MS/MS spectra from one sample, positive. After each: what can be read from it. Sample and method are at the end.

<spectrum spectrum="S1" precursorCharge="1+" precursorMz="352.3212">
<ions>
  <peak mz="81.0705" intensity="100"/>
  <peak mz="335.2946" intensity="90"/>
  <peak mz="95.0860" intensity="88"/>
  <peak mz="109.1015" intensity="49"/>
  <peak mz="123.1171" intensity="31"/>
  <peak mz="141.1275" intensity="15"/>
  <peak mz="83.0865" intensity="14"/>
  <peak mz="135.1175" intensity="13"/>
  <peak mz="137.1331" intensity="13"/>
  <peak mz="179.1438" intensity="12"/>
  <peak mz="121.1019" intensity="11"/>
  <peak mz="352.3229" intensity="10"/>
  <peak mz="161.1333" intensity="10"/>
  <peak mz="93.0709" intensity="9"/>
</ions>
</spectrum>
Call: A weak lead: FA 22:3, C22H38O2, [M+NH4]+. Estimated probability 0.55. It comes off at 470 s.
Peak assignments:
81.0705: C6H9+
83.0865: C6H11+
93.0709: C7H9+
95.0860: C7H11+
109.1015: C8H13+
121.1019: C9H13+
123.1171: C9H15+
135.1175: C10H15+
137.1331: C10H17+
141.1275: C9H17O+
161.1333: C12H17+
179.1438: C12H19O+
335.2946: C22H39O2+ (loss of NH3)
352.3229: C22H42NO2+ precursor

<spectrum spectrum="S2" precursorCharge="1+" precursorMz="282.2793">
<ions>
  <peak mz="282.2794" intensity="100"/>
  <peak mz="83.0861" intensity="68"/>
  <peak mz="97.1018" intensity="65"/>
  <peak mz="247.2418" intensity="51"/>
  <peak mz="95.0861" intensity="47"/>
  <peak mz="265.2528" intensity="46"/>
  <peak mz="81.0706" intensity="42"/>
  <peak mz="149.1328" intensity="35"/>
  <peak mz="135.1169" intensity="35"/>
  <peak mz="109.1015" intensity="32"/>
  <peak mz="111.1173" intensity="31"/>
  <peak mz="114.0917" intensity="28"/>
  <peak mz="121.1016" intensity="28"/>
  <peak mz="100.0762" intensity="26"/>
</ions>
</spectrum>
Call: A weak lead: FA 18:1 amide, C18H35NO, [M+H]+. Estimated probability 0.52. It comes off at 497 s.
Peak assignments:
81.0706: C6H9+
83.0861: C6H11+
95.0861: C7H11+
97.1018: C7H13+
100.0762: C5H10NO+
109.1015: C8H13+
111.1173: C8H15+
114.0917: C6H12NO+
121.1016: C9H13+
135.1169: C10H15+
149.1328: C11H17+
247.2418: C18H31+ (loss of H2O + NH3)
265.2528: C18H33O+ (loss of NH3)
282.2794: C18H36NO+ precursor

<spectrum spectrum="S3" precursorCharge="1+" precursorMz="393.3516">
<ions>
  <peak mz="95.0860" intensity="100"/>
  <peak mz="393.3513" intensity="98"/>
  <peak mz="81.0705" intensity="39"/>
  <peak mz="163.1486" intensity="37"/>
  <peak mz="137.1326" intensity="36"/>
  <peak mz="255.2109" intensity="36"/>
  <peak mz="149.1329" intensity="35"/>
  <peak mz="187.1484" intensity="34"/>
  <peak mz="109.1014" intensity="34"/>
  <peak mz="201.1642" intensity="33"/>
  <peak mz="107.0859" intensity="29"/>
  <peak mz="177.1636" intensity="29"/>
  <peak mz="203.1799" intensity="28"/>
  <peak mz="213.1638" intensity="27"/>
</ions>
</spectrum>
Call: Ion formula probably C29H45+. Estimated probability 0.86. It comes off at 502 s.
Peak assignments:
81.0705: C6H9+
95.0860: C7H11+
107.0859: C8H11+
109.1014: C8H13+
137.1326: C10H17+
149.1329: C11H17+
163.1486: C12H19+
177.1636: C13H21+
187.1484: C14H19+
201.1642: C15H21+
203.1799: C15H23+
213.1638: C16H21+
255.2109: C19H27+
393.3513: C29H45+ precursor

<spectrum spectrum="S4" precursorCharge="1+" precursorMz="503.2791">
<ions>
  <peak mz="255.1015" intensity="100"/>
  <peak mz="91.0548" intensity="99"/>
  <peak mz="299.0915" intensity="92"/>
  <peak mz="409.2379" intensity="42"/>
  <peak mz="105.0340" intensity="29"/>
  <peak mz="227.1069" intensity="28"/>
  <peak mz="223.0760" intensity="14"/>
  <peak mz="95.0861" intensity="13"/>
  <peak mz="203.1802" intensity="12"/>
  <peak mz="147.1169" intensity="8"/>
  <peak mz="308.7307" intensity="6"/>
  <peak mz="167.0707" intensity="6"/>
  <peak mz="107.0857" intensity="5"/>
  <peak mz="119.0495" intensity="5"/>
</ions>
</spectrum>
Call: Ranked ion formulas (unconfirmed): C32H39O5+ 0.74. Under C32H39O5+: main product ions: 409.2379 C26H33O4+, 299.0915 C17H15O5+, 255.1015 C16H15O3+, 227.1069 C15H15O2+, 223.0760 C15H11O2+, 203.1802 C15H23+, 167.0707 C9H11O3+, 147.1169 C11H15+, 119.0495 C8H7O+, 107.0857 C8H11+, 105.0340 C7H5O+, 95.0861 C7H11+, 91.0548 C7H7+. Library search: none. It comes off at 507 s.

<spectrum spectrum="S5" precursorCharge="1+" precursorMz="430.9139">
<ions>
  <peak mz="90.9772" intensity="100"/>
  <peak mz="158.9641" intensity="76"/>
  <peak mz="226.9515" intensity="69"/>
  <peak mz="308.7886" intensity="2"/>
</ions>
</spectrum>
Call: Reads as salt cluster ion (C6H6O12Na7+). Estimated probability 0.84. It comes off at 540 s.

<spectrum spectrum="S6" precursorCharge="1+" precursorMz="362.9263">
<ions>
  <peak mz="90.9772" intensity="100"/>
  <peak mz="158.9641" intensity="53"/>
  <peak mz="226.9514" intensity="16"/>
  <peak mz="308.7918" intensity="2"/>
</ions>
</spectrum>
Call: Reads as salt cluster ion (C5H5O10Na6+). Estimated probability 0.94. It comes off at 548 s.

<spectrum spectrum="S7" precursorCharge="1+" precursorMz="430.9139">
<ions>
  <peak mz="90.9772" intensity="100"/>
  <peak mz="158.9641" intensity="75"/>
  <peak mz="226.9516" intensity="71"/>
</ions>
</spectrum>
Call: Reads as salt cluster ion (C6H6O12Na7+). Estimated probability 0.84. It comes off at 562 s.

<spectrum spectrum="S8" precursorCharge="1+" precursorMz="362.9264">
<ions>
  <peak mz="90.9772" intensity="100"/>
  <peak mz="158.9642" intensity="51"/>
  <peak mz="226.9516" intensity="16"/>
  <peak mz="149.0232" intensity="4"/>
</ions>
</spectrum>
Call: Reads as salt cluster ion (C5H5O10Na6+). Estimated probability 0.94. It comes off at 580 s.

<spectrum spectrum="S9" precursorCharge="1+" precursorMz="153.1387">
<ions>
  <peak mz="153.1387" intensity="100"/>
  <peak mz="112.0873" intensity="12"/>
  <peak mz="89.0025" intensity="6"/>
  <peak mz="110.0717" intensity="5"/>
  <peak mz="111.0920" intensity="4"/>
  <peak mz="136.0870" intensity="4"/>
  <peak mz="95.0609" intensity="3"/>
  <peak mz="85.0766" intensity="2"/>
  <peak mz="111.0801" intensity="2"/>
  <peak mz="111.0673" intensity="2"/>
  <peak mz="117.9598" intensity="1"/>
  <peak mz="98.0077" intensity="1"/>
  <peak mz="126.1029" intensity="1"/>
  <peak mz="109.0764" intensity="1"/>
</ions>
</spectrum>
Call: Ion formula probably C9H17N2+. The call may need more than this one scan. It comes off at 587 s.

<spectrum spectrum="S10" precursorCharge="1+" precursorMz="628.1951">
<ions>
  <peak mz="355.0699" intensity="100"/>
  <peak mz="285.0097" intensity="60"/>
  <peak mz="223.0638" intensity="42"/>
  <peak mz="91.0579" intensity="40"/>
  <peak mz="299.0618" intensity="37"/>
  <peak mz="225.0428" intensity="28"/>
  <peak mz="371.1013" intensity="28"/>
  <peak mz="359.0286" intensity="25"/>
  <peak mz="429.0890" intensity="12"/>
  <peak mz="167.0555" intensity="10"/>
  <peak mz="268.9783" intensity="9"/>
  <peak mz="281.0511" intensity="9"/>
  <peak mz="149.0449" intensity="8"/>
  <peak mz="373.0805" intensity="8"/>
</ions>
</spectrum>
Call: Reads as siloxane background ion. Estimated probability 0.95. It comes off at 599 s.

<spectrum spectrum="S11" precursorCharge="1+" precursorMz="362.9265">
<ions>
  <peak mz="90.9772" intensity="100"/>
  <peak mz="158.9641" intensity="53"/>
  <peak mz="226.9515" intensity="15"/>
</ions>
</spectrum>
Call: Reads as salt cluster ion (C5H5O10Na6+). Estimated probability 0.94. It comes off at 600 s.

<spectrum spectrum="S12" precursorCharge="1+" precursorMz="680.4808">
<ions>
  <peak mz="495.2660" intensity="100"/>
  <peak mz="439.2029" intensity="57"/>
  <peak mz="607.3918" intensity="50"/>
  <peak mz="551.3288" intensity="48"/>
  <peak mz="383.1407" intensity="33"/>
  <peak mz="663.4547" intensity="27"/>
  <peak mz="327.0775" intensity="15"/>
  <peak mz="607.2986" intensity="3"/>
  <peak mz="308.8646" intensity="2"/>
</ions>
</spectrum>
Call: [M+NH4]+ of C42H63O4P, probably Tris(2,4-di-tert-butylphenyl)phosphate, CC(C)(C)c1ccc(OP(=O)(Oc2ccc(C(C)(C)C)cc2C(C)(C)C)Oc2ccc(C(C)(C)C)cc2C(C)(C)C)c(C(C)(C)C)c1. Class: Organic phosphoric acids and derivatives. Estimated probability 0.84. It comes off at 604 s.
Chance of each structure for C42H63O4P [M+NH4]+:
84% Tris(2,4-di-tert-butylphenyl)phosphate, CC(C)(C)c1ccc(OP(=O)(Oc2ccc(C(C)(C)C)cc2C(C)(C)C)Oc2ccc(C(C)(C)C)cc2C(C)(C)C)c(C(C)(C)C)c1
16% not listed
Peak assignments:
383.1407: C22H24O4P+
439.2029: C26H32O4P+
495.2660: C30H40O4P+
551.3288: C34H48O4P+
607.3918: C38H56O4P+ (loss of C4H11N)
663.4547: C42H64O4P+ (loss of NH3)

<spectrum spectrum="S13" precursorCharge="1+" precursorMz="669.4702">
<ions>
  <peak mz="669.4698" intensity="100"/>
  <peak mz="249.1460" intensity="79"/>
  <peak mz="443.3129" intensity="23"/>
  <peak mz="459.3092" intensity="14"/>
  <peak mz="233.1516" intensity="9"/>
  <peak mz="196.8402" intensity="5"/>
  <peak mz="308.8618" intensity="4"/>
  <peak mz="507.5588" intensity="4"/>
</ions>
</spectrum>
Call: Ranked ion formulas (unconfirmed): C39H66NaO7+ 0.41. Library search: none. It comes off at 610 s.

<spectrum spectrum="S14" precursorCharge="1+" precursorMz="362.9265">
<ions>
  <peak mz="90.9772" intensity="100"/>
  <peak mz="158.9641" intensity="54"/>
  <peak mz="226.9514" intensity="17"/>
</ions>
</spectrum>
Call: Reads as salt cluster ion (C5H5O10Na6+). Estimated probability 0.94. It comes off at 621 s.

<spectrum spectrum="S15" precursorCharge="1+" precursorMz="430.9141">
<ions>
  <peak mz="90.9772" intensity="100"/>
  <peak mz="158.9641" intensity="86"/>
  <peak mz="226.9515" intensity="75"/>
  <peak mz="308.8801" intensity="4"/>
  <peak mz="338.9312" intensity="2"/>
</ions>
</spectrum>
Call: Reads as salt cluster ion (C6H6O12Na7+). Estimated probability 0.84. It comes off at 624 s.

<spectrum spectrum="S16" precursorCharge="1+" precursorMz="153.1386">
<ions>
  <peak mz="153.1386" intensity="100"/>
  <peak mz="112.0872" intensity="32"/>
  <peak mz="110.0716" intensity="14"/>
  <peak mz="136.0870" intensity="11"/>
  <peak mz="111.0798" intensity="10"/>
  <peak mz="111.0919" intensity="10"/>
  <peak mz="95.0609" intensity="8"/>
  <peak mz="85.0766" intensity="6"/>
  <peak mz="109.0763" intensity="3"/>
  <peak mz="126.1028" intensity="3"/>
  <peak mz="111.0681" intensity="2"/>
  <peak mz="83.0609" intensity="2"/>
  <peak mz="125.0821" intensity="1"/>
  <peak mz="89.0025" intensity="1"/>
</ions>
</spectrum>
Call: The ion is C9H17N2+. A better scan would help confirm this. It comes off at 629 s.

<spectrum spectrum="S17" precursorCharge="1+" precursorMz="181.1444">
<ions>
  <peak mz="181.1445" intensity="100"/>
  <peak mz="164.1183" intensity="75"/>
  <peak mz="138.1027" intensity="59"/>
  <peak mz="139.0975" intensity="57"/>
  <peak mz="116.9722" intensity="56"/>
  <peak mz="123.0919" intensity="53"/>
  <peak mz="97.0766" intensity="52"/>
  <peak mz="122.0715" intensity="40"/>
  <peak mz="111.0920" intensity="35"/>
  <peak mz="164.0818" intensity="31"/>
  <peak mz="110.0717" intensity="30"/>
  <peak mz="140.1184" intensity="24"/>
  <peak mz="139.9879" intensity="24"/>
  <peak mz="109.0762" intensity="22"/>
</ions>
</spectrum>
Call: Ion formula probably C9H17N4+. Estimated probability 0.88. It comes off at 656 s.
Peak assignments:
97.0766: C5H9N2+ (loss of C4H8N2)
109.0762: C6H9N2+ (loss of C3H8N2)
110.0717: C5H8N3+ (loss of C4H9N)
111.0920: C6H11N2+ (loss of C3H6N2)
122.0715: C6H8N3+ (loss of C3H9N)
123.0919: C7H11N2+ (loss of C2H6N2)
138.1027: C7H12N3+ (loss of C2H5N)
139.0975: C6H11N4+ (loss of C3H6)
140.1184: C7H14N3+ (loss of C2H3N)
164.1183: C9H14N3+ (loss of NH3)
181.1445: C9H17N4+ precursor

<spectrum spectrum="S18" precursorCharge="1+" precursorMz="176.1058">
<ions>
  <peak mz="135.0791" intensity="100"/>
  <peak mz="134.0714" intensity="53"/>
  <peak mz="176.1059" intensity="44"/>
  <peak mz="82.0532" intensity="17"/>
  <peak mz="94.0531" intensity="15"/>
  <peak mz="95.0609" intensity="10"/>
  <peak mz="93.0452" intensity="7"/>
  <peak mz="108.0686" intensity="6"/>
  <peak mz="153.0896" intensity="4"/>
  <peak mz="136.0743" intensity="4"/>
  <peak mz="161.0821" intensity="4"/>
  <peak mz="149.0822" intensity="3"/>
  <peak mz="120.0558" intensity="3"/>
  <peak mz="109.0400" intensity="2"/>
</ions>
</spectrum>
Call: By mass alone: 134.0714 C7H8N3+. No confident formula. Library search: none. It comes off at 670 s.

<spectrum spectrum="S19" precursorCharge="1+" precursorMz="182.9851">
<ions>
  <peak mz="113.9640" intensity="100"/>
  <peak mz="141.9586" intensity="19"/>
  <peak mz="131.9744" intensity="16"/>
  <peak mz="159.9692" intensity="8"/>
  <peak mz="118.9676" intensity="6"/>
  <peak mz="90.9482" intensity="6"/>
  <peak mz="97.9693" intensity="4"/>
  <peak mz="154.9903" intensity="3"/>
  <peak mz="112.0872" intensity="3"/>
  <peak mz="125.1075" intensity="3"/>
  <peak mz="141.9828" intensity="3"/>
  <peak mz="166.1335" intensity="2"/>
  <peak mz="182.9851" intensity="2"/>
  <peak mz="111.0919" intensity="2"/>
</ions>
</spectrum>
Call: Reads as iron adduct ion (FeC5H7N2O2+). A better scan would help confirm this. Estimated probability 0.91. It comes off at 678 s.

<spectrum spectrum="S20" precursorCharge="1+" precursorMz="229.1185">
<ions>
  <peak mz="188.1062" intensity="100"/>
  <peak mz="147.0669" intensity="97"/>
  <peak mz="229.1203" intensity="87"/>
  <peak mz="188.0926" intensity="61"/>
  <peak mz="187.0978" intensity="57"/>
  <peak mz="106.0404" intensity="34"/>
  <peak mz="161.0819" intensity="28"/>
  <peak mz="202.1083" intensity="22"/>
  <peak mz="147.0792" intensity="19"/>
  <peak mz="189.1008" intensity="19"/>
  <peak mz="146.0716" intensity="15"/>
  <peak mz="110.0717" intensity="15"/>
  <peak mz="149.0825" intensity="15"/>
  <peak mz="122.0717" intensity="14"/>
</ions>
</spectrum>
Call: Ion formula probably C11H13N6+. Estimated probability 0.57. It comes off at 686 s.
Peak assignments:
106.0404: C5H4N3+
110.0717: C5H8N3+
122.0717: C6H8N3+
146.0716: C8H8N3+ (loss of C3H5N3)
147.0669: C7H7N4+ (loss of C4H6N2)
147.0792: C8H9N3+•
149.0825: C7H9N4+ (loss of C4H4N2)
161.0819: C8H9N4+ (loss of C3H4N2)
187.0978: C10H11N4+ (loss of CH2N2)
188.0926: C9H10N5+ (loss of C2H3N)
188.1062: C10H12N4+•
202.1083: C10H12N5+ (loss of HCN)
229.1203: C11H13N6+ precursor

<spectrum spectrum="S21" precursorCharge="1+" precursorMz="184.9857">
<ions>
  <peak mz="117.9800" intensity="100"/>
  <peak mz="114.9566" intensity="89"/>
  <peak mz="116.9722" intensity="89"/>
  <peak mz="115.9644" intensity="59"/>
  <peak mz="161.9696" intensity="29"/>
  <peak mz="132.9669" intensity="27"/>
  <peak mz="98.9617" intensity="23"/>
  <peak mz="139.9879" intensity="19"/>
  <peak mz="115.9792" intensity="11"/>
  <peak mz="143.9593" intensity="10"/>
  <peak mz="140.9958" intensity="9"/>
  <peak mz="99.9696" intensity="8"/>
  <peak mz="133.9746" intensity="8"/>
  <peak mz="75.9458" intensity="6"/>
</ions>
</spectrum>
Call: Reads as inorganic or metal-containing ion. Estimated probability 0.80. It comes off at 688 s.

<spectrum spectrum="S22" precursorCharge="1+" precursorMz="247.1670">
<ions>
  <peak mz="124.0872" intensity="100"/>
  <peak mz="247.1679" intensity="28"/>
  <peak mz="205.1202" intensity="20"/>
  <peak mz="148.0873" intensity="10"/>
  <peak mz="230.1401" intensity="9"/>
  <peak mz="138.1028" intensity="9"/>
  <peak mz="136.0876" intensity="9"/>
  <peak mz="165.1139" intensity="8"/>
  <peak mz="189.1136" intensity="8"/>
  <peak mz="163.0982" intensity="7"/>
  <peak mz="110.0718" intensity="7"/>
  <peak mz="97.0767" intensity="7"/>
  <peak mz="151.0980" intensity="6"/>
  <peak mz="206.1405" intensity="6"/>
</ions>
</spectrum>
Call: Ion formula probably C12H19N6+. Estimated probability 0.84. It comes off at 696 s.
Peak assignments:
97.0767: C5H9N2+
110.0718: C5H8N3+
124.0872: C6H10N3+
136.0876: C7H10N3+
138.1028: C7H12N3+
148.0873: C8H10N3+ (loss of C4H9N3)
151.0980: C7H11N4+ (loss of C5H8N2)
163.0982: C8H11N4+ (loss of C4H8N2)
165.1139: C8H13N4+ (loss of C4H6N2)
189.1136: C10H13N4+ (loss of C2H6N2)
205.1202: C9H13N6+ (loss of C3H6)
206.1405: C10H16N5+ (loss of C2H3N)
230.1401: C12H16N5+ (loss of NH3)
247.1679: C12H19N6+ precursor

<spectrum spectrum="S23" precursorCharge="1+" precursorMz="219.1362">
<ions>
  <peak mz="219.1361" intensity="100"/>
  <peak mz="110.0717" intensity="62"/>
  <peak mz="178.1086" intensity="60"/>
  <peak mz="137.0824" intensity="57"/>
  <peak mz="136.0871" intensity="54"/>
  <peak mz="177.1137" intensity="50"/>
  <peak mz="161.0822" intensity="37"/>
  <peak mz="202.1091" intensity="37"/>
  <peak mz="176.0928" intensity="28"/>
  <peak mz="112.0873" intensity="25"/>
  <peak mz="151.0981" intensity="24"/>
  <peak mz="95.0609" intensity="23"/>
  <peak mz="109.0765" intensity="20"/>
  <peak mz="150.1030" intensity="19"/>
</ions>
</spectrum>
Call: Ion formula probably C10H15N6+. Estimated probability 0.74. It comes off at 698 s.
Peak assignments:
95.0609: C5H7N2+
109.0765: C6H9N2+
110.0717: C5H8N3+
112.0873: C5H10N3+
136.0871: C7H10N3+ (loss of C3H5N3)
137.0824: C6H9N4+ (loss of C4H6N2)
150.1030: C8H12N3+ (loss of C2H3N3)
151.0981: C7H11N4+ (loss of C3H4N2)
161.0822: C8H9N4+ (loss of C2H6N2)
176.0928: C8H10N5+ (loss of C2H5N)
178.1086: C8H12N5+ (loss of C2H3N)
202.1091: C10H12N5+ (loss of NH3)
219.1361: C10H15N6+ precursor

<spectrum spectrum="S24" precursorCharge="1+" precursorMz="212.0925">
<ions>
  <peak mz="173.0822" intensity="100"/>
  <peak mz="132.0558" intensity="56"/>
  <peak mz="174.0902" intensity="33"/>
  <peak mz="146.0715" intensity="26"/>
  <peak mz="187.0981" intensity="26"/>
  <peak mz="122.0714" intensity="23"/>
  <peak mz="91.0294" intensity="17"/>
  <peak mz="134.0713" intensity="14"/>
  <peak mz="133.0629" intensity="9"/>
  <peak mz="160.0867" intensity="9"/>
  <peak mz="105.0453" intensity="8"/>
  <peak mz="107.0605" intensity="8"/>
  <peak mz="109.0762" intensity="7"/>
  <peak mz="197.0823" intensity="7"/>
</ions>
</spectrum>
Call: By mass alone: 160.0867 C9H10N3+, 146.0715 C8H8N3+, 134.0713 C7H8N3+, 132.0558 C7H6N3+, 122.0714 C6H8N3+, 109.0762 C6H9N2+, 107.0605 C6H7N2+, 105.0453 C6H5N2+, 91.0294 C5H3N2+. Ranked ion formulas (unconfirmed): C11H10N5+ 0.09. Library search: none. It comes off at 706 s.

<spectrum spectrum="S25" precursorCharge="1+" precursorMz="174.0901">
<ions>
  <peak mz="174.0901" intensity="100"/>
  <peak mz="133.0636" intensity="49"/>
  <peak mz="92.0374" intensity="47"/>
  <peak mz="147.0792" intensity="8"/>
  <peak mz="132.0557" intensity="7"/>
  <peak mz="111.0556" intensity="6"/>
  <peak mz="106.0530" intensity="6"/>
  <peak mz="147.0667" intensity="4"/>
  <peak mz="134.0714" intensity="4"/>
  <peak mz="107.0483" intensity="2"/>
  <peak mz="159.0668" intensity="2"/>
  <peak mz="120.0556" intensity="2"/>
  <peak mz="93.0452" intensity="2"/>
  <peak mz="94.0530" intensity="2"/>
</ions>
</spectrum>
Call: Precursor loses HCN to 147.0792. By mass alone: 147.0667 C7H7N4+, 134.0714 C7H8N3+, 132.0557 C7H6N3+. No confident formula. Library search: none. It comes off at 707 s.

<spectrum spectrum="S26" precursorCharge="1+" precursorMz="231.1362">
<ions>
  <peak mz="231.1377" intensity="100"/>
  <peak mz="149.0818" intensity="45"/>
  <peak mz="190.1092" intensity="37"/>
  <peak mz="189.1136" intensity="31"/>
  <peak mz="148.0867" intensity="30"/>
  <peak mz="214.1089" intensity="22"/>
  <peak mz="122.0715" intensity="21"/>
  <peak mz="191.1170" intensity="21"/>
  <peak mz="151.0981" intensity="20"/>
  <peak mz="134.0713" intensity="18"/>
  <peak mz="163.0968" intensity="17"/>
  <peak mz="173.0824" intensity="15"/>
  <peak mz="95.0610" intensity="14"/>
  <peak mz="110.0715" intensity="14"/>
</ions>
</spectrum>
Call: Precursor loses NH3 to 214.1089. By mass alone: 151.0981 C7H11N4+, 148.0867 C8H10N3+, 134.0713 C7H8N3+, 122.0715 C6H8N3+, 110.0715 C5H8N3+, 95.0610 C5H7N2+. No confident formula. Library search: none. It comes off at 708 s.

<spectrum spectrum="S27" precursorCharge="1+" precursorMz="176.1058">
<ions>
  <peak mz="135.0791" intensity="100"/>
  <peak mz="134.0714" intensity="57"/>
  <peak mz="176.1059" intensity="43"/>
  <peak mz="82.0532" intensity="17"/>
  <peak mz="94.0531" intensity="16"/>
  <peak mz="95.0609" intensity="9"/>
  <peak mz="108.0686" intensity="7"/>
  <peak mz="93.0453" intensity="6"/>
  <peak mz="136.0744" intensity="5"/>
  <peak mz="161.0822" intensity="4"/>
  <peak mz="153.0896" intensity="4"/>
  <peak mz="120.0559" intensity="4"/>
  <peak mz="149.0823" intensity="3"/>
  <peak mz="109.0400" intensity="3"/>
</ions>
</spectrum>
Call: By mass alone: 134.0714 C7H8N3+. No confident formula. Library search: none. It comes off at 712 s.

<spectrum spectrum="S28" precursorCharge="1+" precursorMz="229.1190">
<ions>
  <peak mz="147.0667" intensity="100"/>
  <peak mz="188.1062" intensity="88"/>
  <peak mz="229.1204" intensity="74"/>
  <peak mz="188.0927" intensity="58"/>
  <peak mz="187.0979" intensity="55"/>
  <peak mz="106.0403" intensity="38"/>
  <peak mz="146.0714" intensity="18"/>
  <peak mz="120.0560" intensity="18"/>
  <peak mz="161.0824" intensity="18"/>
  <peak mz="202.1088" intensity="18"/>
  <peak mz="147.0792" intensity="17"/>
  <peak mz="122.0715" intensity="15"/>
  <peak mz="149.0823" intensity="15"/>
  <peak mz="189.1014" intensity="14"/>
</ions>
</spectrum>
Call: Ion formula probably C11H13N6+. Estimated probability 0.57. It comes off at 723 s.
Peak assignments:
106.0403: C5H4N3+
120.0560: C6H6N3+
122.0715: C6H8N3+
146.0714: C8H8N3+ (loss of C3H5N3)
147.0667: C7H7N4+ (loss of C4H6N2)
147.0792: C8H9N3+•
149.0823: C7H9N4+ (loss of C4H4N2)
161.0824: C8H9N4+ (loss of C3H4N2)
187.0979: C10H11N4+ (loss of CH2N2)
188.0927: C9H10N5+ (loss of C2H3N)
188.1062: C10H12N4+•
202.1088: C10H12N5+ (loss of HCN)
229.1204: C11H13N6+ precursor

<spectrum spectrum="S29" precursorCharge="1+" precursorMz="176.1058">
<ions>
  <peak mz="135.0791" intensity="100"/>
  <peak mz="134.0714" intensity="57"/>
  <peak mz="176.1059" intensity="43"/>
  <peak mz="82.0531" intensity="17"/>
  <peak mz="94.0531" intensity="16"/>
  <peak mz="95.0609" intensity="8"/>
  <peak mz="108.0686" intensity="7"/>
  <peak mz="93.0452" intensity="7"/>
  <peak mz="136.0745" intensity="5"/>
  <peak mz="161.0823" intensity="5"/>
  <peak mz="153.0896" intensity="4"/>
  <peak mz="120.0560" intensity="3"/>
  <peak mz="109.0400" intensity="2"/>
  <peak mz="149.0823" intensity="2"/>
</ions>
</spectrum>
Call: By mass alone: 134.0714 C7H8N3+. No confident formula. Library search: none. It comes off at 735 s.

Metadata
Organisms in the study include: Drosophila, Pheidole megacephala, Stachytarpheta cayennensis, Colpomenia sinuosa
MS platform: Q Exactive
Sample: method: C18 reverse phase, positive mode, Q Exactive; latitude and longitude as deposited: 21.59 N, 157.96 W; extract: methanol-water (7:3)
Study: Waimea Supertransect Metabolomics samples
